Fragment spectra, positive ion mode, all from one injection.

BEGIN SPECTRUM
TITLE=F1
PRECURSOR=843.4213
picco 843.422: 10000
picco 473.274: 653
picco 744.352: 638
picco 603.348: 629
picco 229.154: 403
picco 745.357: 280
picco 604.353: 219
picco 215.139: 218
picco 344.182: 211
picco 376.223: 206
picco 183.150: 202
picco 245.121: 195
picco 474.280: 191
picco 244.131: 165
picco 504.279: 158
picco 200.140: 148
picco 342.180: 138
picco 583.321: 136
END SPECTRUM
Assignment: Likely formula C38H60N8O12 ([M+Na]+, ion C38H60N8NaO12+). This ion alone may not settle the call. Confidence 0.84. RT = 5.5 min.
Peak formulas, by exact mass: 843.422 C38H60N8NaO12+ precursor; 744.352 C33H51N7NaO11+ loss of C5H9NO; 229.154 C11H21N2O3+; 215.139 C10H19N2O3+; 183.150 C10H19N2O+

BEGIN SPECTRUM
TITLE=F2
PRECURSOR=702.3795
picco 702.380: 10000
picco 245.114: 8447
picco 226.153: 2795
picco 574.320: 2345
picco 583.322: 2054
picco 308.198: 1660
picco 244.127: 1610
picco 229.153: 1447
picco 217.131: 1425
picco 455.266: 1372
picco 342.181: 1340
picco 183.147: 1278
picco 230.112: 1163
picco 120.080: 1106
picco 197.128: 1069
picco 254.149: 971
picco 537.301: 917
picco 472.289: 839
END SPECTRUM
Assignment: Likely formula C32H53N7O9 ([M+Na]+, ion C32H53N7NaO9+). This ion alone may not settle the call. Confidence 0.77. RT = 5.7 min.
Peak formulas, by exact mass: 702.380 C32H53N7NaO9+ precursor; 342.181 C19H24N3O3+; 229.153 C9H22N2NaO3+; 226.153 C9H21N3NaO2+; 217.131 C11H18N2NaO+; 197.128 C10H17N2O2+; 183.147 C8H20N2NaO+; 120.080 C8H10N+

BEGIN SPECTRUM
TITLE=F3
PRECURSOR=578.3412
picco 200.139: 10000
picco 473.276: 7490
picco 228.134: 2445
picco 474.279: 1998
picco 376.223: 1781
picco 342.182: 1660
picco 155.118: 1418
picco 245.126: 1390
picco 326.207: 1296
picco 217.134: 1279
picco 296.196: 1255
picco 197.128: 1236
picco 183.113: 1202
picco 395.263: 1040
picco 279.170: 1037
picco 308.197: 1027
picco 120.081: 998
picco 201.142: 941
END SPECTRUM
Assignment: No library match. No confident formula. Low-mass fragments fit 155.118 C8H15N2O+, 120.081 C8H10N+. RT = 5.5 min

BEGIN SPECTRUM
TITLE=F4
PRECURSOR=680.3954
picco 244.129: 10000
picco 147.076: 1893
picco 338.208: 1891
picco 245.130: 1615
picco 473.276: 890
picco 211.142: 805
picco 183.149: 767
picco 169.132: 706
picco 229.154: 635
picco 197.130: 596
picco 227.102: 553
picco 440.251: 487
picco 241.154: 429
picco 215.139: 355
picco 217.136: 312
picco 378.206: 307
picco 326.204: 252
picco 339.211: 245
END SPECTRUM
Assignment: Likely formula C32H53N7O9 ([M+H]+, ion C32H54N7O9+). Confidence 0.81. RT = 5.7 min.
Peak formulas, by exact mass: 440.251 C20H34N5O6+; 244.129 C10H18N3O4+; 241.154 C12H21N2O3+; 227.102 C10H15N2O4+; 183.149 C10H19N2O+; 147.076 C5H11N2O3+

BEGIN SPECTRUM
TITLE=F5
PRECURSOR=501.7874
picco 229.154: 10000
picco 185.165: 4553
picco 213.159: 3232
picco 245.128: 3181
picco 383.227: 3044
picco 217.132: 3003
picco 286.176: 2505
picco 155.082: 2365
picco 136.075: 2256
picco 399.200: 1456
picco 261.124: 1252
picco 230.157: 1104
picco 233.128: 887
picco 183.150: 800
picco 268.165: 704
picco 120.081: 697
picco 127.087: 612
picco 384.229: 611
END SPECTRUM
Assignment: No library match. No confident formula. Low-mass fragments fit 155.082 C7H11N2O2+, 136.075 C8H10NO+, 127.087 C6H11N2O+, 120.081 C8H10N+. Possible markers: 136.075 (tyrosine immonium). RT = 5.2 min

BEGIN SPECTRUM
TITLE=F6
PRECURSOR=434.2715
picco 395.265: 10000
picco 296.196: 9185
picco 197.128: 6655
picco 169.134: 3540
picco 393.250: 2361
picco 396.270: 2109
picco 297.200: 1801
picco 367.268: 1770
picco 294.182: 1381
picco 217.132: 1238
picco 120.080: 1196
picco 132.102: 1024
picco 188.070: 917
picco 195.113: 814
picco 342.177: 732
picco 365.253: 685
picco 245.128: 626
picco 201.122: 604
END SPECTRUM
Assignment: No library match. No confident formula. Low-mass fragments fit 169.134 C9H17N2O+, 132.102 C6H14NO2+, 120.080 C8H10N+. RT = 5.4 min

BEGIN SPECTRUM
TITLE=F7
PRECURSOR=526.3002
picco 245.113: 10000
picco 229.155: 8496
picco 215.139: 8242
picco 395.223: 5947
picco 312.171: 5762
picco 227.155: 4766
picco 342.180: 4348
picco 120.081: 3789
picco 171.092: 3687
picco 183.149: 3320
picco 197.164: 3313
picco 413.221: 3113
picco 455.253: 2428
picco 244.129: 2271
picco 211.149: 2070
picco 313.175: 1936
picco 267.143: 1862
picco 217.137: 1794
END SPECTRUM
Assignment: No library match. No confident formula. Low-mass fragments fit 171.092 C11H11N2+, 120.081 C8H10N+. Possible markers: 120.081 (phenylalanine immonium). RT = 5.6 min

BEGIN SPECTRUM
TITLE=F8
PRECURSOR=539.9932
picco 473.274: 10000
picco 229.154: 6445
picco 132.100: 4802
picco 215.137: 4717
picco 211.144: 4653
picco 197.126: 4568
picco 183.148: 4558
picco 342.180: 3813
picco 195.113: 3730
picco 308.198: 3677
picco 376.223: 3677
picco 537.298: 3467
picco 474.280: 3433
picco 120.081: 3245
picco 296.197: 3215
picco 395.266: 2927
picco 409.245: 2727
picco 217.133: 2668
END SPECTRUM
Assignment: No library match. No confident formula. Low-mass fragments fit 120.081 C8H10N+. Possible markers: 120.081 (phenylalanine immonium). RT = 5.6 min

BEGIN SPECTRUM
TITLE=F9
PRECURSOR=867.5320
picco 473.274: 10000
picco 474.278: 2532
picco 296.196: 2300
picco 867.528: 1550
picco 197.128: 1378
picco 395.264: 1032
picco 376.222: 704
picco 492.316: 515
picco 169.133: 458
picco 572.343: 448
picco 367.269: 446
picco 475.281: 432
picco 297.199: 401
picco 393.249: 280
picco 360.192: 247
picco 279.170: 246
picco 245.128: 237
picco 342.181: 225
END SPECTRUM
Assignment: Likely formula C45H70N8O9 ([M+H]+, ion C45H71N8O9+). Confidence 0.81. RT = 5.4 min.
Peak formulas, by exact mass: 867.528 C45H71N8O9+ precursor; 572.343 C30H46N5O6+; 296.196 C15H26N3O3+; 197.128 C10H17N2O2+

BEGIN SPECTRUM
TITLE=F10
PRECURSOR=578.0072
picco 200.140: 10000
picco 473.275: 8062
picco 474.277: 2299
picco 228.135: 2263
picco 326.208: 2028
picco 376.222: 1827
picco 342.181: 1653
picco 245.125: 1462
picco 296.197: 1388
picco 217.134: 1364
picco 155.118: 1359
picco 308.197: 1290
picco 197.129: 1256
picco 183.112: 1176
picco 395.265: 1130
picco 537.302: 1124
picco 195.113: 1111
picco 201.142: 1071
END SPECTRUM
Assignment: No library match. No confident formula. Low-mass fragments fit 155.118 C8H15N2O+. RT = 5.5 min

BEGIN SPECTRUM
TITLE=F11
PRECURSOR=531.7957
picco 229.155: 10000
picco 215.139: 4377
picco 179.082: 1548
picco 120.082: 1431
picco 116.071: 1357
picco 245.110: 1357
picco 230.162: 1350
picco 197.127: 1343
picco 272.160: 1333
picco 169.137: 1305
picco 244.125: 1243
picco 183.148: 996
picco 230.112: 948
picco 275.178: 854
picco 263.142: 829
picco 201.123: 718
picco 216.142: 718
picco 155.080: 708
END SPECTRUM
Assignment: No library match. No confident formula. Low-mass fragments fit 116.071 C5H10NO2+. RT = 5.6 min

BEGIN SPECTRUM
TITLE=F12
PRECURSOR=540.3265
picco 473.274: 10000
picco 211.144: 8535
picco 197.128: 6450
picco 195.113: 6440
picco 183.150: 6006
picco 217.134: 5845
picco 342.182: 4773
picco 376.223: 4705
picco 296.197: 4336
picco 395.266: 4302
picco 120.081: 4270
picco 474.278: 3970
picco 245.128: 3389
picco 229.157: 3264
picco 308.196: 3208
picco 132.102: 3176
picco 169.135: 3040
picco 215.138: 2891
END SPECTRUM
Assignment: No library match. No confident formula. Low-mass fragments fit 132.102 C6H14NO2+, 120.081 C8H10N+. Possible markers: 120.081 (phenylalanine immonium). RT = 5.6 min

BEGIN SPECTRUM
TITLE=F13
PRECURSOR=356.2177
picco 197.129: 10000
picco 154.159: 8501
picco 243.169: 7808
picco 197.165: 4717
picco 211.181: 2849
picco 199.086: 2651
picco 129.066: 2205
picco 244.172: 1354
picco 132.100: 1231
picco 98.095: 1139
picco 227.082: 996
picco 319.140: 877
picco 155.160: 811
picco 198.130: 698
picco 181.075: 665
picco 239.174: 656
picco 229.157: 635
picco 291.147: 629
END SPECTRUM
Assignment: Ion formula probably C17H30N3O5+. Confidence 0.66. RT = 5.6 min.
Peak formulas, by exact mass: 239.174 C13H23N2O2+; 211.181 C12H23N2O+; 197.165 C11H21N2O+; 197.129 C10H17N2O2+; 154.159 C10H20N+; 129.066 C5H9N2O2+

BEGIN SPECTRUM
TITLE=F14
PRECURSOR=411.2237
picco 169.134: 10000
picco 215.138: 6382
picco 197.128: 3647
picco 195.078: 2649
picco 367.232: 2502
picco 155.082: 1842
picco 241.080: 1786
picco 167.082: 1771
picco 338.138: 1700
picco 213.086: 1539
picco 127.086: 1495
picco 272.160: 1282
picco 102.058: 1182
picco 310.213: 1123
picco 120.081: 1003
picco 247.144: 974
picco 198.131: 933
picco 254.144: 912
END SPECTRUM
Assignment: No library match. No confident formula. Low-mass fragments fit 169.134 C9H17N2O+, 167.082 C8H11N2O2+, 127.086 C6H11N2O+, 120.081 C8H10N+. RT = 5.5 min

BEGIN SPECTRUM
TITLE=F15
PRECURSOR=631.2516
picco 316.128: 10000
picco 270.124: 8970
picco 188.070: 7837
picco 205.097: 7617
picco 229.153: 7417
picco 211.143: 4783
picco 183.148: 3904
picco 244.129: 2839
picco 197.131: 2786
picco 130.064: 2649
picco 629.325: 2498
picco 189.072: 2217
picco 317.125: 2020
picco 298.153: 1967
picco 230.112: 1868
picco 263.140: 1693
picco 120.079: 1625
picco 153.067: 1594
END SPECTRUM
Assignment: Ion formula probably C32H35N6O8+. Confidence 0.61. RT = 5.7 min.
Peak formulas, by exact mass: 317.125 C15H17N4O4+; 316.128 C16H18N3O4+; 270.124 C15H16N3O2+; 244.129 C10H18N3O4+; 230.112 C7H14N6O3+•; 211.143 C9H17N5O+•; 205.097 C11H13N2O2+; 188.070 C11H10NO2+; 183.148 C10H19N2O+

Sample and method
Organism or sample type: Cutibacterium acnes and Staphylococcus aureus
Acquired on: maXis
Treatment: coculture
Extract: methanol-water (4:1)
Medium: BHI with XAD16
Method: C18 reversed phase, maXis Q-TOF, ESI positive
Setting: anaerobic
Material: culture XAD16 extract
Strain: KPA171202 and JE2
Title: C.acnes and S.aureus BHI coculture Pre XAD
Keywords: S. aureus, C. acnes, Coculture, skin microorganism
